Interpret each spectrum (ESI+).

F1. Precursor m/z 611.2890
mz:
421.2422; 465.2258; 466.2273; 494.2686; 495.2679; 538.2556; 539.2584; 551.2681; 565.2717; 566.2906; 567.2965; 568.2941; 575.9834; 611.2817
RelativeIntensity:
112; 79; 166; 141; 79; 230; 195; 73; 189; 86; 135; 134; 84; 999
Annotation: C35H39N4O6+; most likely C35H38N4O6 as [M+H]+. No structure assigned. Class: Tetrapyrroles and derivatives. Estimated probability 0.88. RT 357 s.
Fragment ions: m/z 611.2817 precursor; m/z 567.2965 C34H39N4O4+ (CO2 lost); m/z 551.2681 C33H35N4O4+ (C2H4O2 lost); m/z 539.2584 C33H35N2O5+ (C2H4N2O lost); m/z 538.2556 C34H36NO5+ (CH3N3O lost); m/z 495.2679 C32H35N2O3+ (C3H4N2O3 lost)

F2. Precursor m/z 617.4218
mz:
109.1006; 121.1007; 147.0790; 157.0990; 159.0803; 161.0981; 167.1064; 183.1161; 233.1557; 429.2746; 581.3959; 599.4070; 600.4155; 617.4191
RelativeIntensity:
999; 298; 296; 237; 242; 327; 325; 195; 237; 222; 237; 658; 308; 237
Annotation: Best ion formula, uncertain: C40H57O5+. Estimated probability 0.57. RT 487 s.
Fragment ions: m/z 617.4191 precursor; m/z 599.4070 C40H55O4+ (H2O lost); m/z 581.3959 C40H53O3+ (2 H2O lost); m/z 429.2746 C30H37O2+ (C10H20O3 lost); m/z 233.1557 C15H21O2+; m/z 183.1161 C14H15+; m/z 167.1064 C10H15O2+; m/z 159.0803 C11H11O+; m/z 147.0790 C10H11O+; m/z 121.1007 C9H13+; m/z 109.1006 C8H13+
Structure candidates for C40H56O5 [M+H]+, most likely first: Fucoxanthinol, CC(C=C=C1C(C)(C)CC(O)CC1(C)O)=CC=CC(C)=CC=CC=C(C)C=CC=C(C)C(=O)CC12OC1(C)CC(O)CC2(C)C (0.20); CC(C=CC=C(C)C=CC1=C(C)C(O)C(O)CC1(C)C)=CC=CC=C(C)C=CC=C(C)C(O)=CC(=O)C1(C)CC(O)CC1(C)C (0.03); none of these (0.77)

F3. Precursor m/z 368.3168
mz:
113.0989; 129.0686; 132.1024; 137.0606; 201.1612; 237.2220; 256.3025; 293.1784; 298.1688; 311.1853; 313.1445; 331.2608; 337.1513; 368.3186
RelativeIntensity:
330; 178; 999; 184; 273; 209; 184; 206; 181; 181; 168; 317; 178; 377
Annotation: Best ion formula, uncertain: C22H42NO3+. Another ion of the same compound would help confirm this. Estimated probability 0.69. RT 558 s.
Fragment ions: m/z 368.3186 precursor; m/z 256.3025 C17H38N+ (C5H4O3 lost); m/z 237.2220 C16H29O+ (C6H13NO2 lost); m/z 137.0606 C8H9O2+; m/z 132.1024 C6H14NO2+; m/z 129.0686 C10H9+

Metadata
Organism or sample type: Cyanobacteria
Instrument: maXis
Preparation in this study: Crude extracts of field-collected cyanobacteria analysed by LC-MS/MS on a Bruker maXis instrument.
Method: maXis LC-MS/MS
Material: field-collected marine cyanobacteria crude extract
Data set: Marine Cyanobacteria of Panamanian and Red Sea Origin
Keywords: cyanobacteria
